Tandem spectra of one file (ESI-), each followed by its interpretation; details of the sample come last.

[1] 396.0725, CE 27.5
Very strong (>50%): 268.0616 [C15H10NO4-] 314.0753 320.0565 [C18H10NO5-] 352.0829 [C19H14NO6-] 368.0777 [C19H14NO7-]
Strong (15-50%): 65.9985 [C3NO-] 119.0504 [C8H7O-] 136.0042 163.9991 175.9991 215.9938 280.0615 [C16H10NO4-] 284.0284 308.0565 [C17H10NO5-]
Annotation: Ion formula probably C20H14NO8-.

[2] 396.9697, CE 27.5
Very strong (>50%): 317.0127 [C15H9O6S-]
Strong (15-50%): 151.0039 163.0403 165.0018 [C8H5O2S-] 178.0637 193.0872
Medium (4-15%): 65.0033 [C4HO-] 83.0140 [C4H3O2-] 107.0140 135.0456 255.0300 257.0459 [C14H9O5-] 284.0326 318.0159
Annotation: Ion formula probably C15H9O9S2-.

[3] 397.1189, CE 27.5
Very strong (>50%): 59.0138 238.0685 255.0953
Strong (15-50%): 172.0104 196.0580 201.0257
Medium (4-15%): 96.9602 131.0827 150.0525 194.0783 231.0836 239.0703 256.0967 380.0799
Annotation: By mass alone: 131.0827 C5H11N2O2-, 59.0138 C2H3O2-.

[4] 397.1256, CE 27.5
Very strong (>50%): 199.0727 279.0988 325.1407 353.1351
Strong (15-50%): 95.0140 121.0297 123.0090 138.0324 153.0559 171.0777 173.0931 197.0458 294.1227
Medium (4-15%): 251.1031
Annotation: Neutral losses: CO2 to 353.1351. Ranked ion formulas (unconfirmed): C17H21N2O9- 0.87. Top candidate: [M-H]- of C17H22N2O9. Assuming C17H21N2O9-: main product ions: 353.1351 C16H21N2O7-, 325.1407 C15H21N2O6-, 279.0988 C13H15N2O5-, 251.1031 C12H15N2O4-, 199.0727 C8H11N2O4-, 197.0458 C9H9O5-, 173.0931 C7H13N2O3-, 171.0777 C7H11N2O3-, 153.0559 C8H9O3-, 121.0297 C7H5O2-, 95.0140 C5H3O2-.

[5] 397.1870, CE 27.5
Very strong (>50%): 397.1870 [C20H29O8- precursor]
Strong (15-50%): 71.0502 [C4H7O-] 353.1972 [C19H29O6-]
Medium (4-15%): 59.0138 [C2H3O2-] 69.0347 [C4H5O-] 71.0140 [C3H3O2-] 85.0297 [C4H5O2-] 87.0452 [C4H7O2-] 113.0245 [C5H5O3-] 187.1128 [C13H15O-] 189.1287 [C13H17O-] 207.1398 [C13H19O2-] 291.1968 [C18H27O3-] 354.1998
Annotation: Ion C20H29O8-, likely [M-H]- of C20H30O8; structure open.

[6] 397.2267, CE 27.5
Very strong (>50%): 96.9602 [HO4S-] 397.2267 [C18H37O7S- precursor]
Medium (4-15%): 79.9574 122.9758 [C2H3O4S-]
Weak (<4%): 94.9809 95.9525 339.2003
Annotation: Tentatively 2-[2-(2-dodecoxyethoxy)ethoxy]ethyl hydrogen sulfate, CCCCCCCCCCCCOCCOCCOCCOS(=O)(=O)O or a related isomer (C18H38O7S, [M-H]-). Class: Organic sulfuric acids and derivatives.
Candidates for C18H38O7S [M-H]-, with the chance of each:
- 2-[2-(2-dodecoxyethoxy)ethoxy]ethyl hydrogen sulfate, CCCCCCCCCCCCOCCOCCOCCOS(=O)(=O)O, p=59%
- something else, p=41%

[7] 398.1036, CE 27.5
Very strong (>50%): 398.1031 [C24H16NO5- precursor]
Strong (15-50%): 294.0410
Medium (4-15%): 110.0011 119.0503 [C8H7O-] 144.0454 [C9H6NO-] 164.9830 165.9911 171.0453 [C11H7O2-] 222.0564 [C14H8NO2-] 250.0510 [C15H8NO3-] 266.0457 [C15H8NO4-] 269.0453 [C15H9O5-] 270.0526 278.0462
Annotation: Ion formula probably C24H16NO5-.

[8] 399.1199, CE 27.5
Very strong (>50%): 270.0772 [C15H12NO4-] 399.1199 [C20H19N2O7- precursor]
Strong (15-50%): 165.0069 242.0825 [C14H12NO3-] 269.0695 [C15H11NO4-•]
Medium (4-15%): 109.0170 123.0329 135.0332 136.0043 151.0278 268.0618 [C15H10NO4-] 271.0812 355.1304 [C19H19N2O5-] 381.1094 [C20H17N2O6-]
Annotation: Ion C20H19N2O7-, likely [M-H]- of C20H20N2O7; structure open.

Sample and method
Study organism: Scutellaria barbata
Instrument: Q Exactive
Study: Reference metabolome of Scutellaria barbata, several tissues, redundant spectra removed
